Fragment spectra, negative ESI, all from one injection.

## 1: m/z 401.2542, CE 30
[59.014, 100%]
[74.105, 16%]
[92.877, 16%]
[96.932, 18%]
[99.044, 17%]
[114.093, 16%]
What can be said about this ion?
Ion formula probably C21H37O7-. The spectrum may be mixed. RT 11.0 min.

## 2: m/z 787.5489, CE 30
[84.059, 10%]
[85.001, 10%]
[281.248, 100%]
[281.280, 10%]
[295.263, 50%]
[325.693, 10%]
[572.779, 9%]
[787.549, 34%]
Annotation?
Ion formula probably C43H80O10P-. RT 12.4 min.

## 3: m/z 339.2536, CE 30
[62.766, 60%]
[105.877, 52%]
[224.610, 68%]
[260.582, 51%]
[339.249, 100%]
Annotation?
Ion formula probably C20H35O4-. This ion alone may not settle the call. The spectrum may be mixed. RT 12.4 min.

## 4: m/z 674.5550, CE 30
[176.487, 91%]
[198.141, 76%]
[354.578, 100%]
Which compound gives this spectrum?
Ion formula probably C38H76NO8-. This ion alone may not settle the call. Much of the strong signal is not assigned to this ion. RT 12.4 min.

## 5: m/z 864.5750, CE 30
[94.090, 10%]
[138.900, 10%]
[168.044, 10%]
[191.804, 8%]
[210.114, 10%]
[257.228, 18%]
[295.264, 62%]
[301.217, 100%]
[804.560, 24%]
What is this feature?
Fragments: 301.217 C20H29O2-, 295.264 C19H35O2-. Ion formula probably C48H83NO10P-. RT 11.1 min.

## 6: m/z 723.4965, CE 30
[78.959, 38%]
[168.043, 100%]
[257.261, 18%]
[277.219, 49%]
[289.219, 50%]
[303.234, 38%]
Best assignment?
Tentatively the lipid PA 38:4 (C41H73O8P, [M-H]-). RT 10.5 min.

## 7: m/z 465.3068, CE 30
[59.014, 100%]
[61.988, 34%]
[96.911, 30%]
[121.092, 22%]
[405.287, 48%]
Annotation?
Neutral losses: C2H4O2 to 405.287. No formula scored well. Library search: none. The spectrum may be mixed. RT 12.2 min.

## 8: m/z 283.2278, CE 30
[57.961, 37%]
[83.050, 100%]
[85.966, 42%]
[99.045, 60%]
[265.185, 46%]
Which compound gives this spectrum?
Ion formula probably C17H31O3-. The spectrum may be mixed. RT 11.4 min.

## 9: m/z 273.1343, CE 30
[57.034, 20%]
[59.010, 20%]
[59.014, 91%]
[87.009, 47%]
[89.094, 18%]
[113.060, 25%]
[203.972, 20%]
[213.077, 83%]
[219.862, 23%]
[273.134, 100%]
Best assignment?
Ion formula probably C13H21O6-. RT 10.7 min.

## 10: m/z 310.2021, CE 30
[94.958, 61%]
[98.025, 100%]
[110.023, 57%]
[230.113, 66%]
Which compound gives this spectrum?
Ion formula probably C17H28NO4-. RT 11.2 min.

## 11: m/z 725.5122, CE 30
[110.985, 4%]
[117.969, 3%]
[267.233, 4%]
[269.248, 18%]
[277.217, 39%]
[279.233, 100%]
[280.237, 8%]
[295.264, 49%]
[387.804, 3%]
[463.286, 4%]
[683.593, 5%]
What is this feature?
Fragment formulas: 295.264 C19H35O2-, 279.233 C18H31O2-, 277.217 C18H29O2-. Likely formula C41H75O8P ([M-H]-, ion C41H74O8P-). RT 11.7 min.
Ranked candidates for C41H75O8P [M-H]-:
CCCCCC=CCC=CCCCCCCCC(=O)OC(COC(=O)CCCCCCCC=CCCCCCCCCC)COP(=O)(O)OC 45%
CCC=CCC=CCC=CCCCCCCCCCC(=O)OC(COC(=O)CCCCCCCCCCCCCCCC)COP(=O)(O)OC 8%
CCC=CCC=CCC=CCCCCCCCC(=O)OC(COC(=O)CCCCCCCCCCCCCCCCC)COP(=O)(O)OCC 6%
not listed 41%

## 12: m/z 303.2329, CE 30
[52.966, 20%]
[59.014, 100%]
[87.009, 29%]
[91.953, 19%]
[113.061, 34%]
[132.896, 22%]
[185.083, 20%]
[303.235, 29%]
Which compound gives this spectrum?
Ion formula probably C20H31O2-. May be an in-source fragment. The spectrum may be mixed. RT 12.4 min.

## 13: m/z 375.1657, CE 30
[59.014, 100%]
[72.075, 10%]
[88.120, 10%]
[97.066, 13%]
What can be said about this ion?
Ion formula probably C17H27O9-. The spectrum may be mixed. RT 10.9 min.

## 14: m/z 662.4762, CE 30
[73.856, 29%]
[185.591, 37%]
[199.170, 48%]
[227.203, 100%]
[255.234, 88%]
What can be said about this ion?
Composition C35H69NO8P-; not identified further. RT 11.3 min.

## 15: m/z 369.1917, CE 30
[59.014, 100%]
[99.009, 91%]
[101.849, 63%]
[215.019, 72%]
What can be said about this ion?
Fragment formulas: 99.009 C4H3O3-, 59.014 C2H3O2-. Ion formula probably C19H29O7-. The spectrum may be mixed. RT 12.3 min.

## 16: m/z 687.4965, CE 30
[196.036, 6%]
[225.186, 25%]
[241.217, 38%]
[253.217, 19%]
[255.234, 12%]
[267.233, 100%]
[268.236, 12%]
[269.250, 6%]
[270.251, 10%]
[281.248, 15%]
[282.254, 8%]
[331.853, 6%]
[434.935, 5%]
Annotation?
Tentatively CCCCCCCCC=CCCCCCCCC(=O)OC(COC(=O)CCCCCCCCCCCCCC)COP(=O)(O)OCC or a related isomer (C38H73O8P, [M-H]-). Class: Glycerophospholipids. RT 11.8 min.
Ranked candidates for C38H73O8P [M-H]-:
CCCCCCCC=CCCCCCCCC(=O)OC(COC(=O)CCCCCCCCCCCCCCC)COP(=O)(O)OCC 30%
CCCCCCCC=CCCCCCCCC(=O)OC(COC(=O)CCCCCCCCCCCCCCCC)COP(=O)(O)OC 25%
CCCCCCCCC=CCCCCCCCC(=O)OC(COC(=O)CCCCCCCCCCCCCC)COP(=O)(O)OCC 8%
CCCCCCC=CCCCCCCCC(=O)OC(COC(=O)CCCCCCCCCCCCCCCC)COP(=O)(O)OCC 5%
not listed 32%

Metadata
Species: Caenorhabditis elegans
MS platform: Thermo Orbitrap ID-X Tribrid
Preparation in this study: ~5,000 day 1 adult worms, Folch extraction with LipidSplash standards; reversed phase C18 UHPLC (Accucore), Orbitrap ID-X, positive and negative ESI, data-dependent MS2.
Material: whole worms (day 1 adults)
Method: negative mode lipidomics, C18
Time: day 1 adult
Medium: NGM plates with OP50, 51 mM NaCl
Genotype: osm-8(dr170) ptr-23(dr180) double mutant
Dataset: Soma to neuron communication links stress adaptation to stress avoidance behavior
